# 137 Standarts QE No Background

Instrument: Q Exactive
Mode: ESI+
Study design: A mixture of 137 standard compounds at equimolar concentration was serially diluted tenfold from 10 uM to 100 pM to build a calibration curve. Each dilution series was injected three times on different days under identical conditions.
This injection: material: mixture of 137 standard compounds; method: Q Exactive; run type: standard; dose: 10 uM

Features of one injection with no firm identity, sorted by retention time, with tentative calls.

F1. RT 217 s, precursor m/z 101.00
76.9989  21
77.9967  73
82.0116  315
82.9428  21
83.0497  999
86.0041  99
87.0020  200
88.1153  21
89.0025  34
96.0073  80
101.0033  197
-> Not annotated.

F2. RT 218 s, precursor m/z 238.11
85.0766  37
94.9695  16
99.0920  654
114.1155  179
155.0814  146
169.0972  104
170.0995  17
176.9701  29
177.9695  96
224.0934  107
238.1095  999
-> By mass alone: 99.0920 C5H11N2+, 85.0766 C4H9N2+.

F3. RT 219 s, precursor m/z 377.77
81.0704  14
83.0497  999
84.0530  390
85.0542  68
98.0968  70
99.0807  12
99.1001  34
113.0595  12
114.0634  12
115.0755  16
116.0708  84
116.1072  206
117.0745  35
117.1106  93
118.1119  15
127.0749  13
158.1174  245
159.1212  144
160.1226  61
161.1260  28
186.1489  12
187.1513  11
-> By mass alone: 116.1072 C6H14NO+, 116.0708 C5H10NO2+, 98.0968 C6H12N+, 83.0497 C5H7O+.

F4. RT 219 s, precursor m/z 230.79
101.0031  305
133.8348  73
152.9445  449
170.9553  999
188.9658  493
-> Reads as inorganic or metal-containing ion.

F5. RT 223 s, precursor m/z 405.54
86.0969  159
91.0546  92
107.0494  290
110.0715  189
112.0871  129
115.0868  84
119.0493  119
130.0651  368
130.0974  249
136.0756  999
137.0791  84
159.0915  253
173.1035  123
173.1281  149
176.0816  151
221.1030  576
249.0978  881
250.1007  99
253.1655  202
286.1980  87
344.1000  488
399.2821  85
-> By mass alone: 159.0915 C10H11N2+, 136.0756 C8H10NO+, 130.0974 C5H12N3O+, 130.0651 C9H8N+, 115.0868 C5H11N2O+, 107.0494 C7H7O+, 91.0546 C7H7+, 86.0969 C5H12N+.

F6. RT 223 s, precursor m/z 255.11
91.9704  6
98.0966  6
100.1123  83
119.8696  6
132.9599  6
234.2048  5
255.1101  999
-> By mass alone: 100.1123 C6H14N+, 98.0966 C6H12N+.

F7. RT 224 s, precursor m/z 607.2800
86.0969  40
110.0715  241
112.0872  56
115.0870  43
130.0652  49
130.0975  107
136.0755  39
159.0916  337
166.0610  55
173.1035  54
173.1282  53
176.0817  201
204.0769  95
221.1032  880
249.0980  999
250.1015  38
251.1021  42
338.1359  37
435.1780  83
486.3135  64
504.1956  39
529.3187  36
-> By mass alone: 159.0916 C10H11N2+, 130.0975 C5H12N3O+.

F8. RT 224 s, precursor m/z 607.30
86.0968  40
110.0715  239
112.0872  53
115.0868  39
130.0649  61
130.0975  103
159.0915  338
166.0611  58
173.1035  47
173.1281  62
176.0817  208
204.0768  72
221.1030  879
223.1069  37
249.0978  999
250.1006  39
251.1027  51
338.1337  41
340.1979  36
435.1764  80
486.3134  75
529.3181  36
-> By mass alone: 159.0915 C10H11N2+, 130.0975 C5H12N3O+, 130.0649 C9H8N+.

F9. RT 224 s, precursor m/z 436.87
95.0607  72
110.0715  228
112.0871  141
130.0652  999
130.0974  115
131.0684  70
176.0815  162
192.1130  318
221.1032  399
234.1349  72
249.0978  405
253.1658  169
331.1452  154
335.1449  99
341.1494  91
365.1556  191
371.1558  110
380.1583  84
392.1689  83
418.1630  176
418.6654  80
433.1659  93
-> By mass alone: 130.0974 C5H12N3O+, 130.0652 C9H8N+, 95.0607 C5H7N2+.

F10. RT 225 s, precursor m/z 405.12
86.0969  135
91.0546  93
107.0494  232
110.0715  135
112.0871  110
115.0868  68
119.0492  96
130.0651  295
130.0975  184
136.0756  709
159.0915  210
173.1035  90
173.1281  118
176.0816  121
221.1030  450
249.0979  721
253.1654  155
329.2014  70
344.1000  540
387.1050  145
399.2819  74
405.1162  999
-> By mass alone: 159.0915 C10H11N2+, 136.0756 C8H10NO+, 130.0975 C5H12N3O+, 130.0651 C9H8N+, 115.0868 C5H11N2O+, 107.0494 C7H7O+, 91.0546 C7H7+, 86.0969 C5H12N+.

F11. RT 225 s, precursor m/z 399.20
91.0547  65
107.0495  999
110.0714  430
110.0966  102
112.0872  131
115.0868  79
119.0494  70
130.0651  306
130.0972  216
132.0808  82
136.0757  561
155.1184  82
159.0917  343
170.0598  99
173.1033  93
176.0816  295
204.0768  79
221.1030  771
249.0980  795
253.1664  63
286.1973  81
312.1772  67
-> By mass alone: 159.0917 C10H11N2+, 155.1184 C8H15N2O+, 136.0757 C8H10NO+, 132.0808 C9H10N+, 130.0972 C5H12N3O+, 130.0651 C9H8N+, 115.0868 C5H11N2O+, 110.0966 C7H12N+, 107.0495 C7H7O+, 91.0547 C7H7+.

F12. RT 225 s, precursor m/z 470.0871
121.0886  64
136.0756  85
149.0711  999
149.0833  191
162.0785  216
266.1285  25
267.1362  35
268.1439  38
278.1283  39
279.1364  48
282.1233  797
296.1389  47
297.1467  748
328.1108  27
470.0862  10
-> By mass alone: 136.0756 C8H10NO+.

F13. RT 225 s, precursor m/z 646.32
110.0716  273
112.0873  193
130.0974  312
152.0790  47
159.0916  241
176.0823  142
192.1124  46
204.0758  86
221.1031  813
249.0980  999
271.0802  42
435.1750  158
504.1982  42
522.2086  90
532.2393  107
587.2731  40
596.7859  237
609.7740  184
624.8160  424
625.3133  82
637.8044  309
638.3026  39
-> By mass alone: 159.0916 C10H11N2+, 130.0974 C5H12N3O+.

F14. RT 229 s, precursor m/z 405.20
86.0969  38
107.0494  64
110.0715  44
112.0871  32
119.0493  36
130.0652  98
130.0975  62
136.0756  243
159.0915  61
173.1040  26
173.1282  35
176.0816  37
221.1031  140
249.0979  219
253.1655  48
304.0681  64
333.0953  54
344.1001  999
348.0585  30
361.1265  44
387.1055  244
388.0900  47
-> By mass alone: 159.0915 C10H11N2+, 136.0756 C8H10NO+, 130.0975 C5H12N3O+, 130.0652 C9H8N+, 107.0494 C7H7O+.

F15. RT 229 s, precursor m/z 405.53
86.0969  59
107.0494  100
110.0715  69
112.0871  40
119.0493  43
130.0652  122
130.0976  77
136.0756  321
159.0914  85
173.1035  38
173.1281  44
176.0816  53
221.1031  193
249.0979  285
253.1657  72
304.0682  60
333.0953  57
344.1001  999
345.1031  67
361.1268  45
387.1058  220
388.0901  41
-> By mass alone: 159.0914 C10H11N2+, 136.0756 C8H10NO+, 130.0976 C5H12N3O+, 130.0652 C9H8N+, 107.0494 C7H7O+, 86.0969 C5H12N+.

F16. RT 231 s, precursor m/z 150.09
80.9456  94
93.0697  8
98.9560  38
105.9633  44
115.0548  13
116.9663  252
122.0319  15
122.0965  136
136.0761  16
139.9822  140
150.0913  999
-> By mass alone: 136.0761 C8H10NO+, 122.0965 C8H12N+.

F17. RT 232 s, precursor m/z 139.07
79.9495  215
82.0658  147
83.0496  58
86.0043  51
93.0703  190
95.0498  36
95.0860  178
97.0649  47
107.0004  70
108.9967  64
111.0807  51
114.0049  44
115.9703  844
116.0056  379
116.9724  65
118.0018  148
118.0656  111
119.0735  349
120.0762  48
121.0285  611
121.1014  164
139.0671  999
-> Not annotated.

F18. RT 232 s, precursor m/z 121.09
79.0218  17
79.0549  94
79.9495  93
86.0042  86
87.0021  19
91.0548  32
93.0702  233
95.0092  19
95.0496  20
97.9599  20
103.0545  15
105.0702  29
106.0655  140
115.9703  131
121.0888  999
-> By mass alone: 106.0655 C7H8N+, 105.0702 C8H9+, 93.0702 C7H9+, 91.0548 C7H7+, 79.0549 C6H7+.

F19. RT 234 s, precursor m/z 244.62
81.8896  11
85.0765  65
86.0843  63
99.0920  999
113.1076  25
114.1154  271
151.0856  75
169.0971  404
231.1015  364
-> Not annotated.

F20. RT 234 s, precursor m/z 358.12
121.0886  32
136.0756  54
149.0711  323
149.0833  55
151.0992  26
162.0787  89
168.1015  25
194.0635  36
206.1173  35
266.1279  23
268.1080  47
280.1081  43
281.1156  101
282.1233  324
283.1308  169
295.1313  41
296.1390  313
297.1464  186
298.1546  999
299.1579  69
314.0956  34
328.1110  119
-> By mass alone: 136.0756 C8H10NO+.

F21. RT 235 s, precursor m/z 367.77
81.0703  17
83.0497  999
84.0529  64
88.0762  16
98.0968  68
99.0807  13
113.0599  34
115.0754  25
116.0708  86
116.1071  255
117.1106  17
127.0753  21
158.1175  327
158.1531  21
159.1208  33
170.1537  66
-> By mass alone: 158.1175 C8H16NO2+, 116.1071 C6H14NO+, 116.0708 C5H10NO2+, 98.0968 C6H12N+, 83.0497 C5H7O+.

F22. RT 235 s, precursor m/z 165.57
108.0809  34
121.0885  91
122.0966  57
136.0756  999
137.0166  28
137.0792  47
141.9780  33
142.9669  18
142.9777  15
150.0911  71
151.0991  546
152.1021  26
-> Unknown.
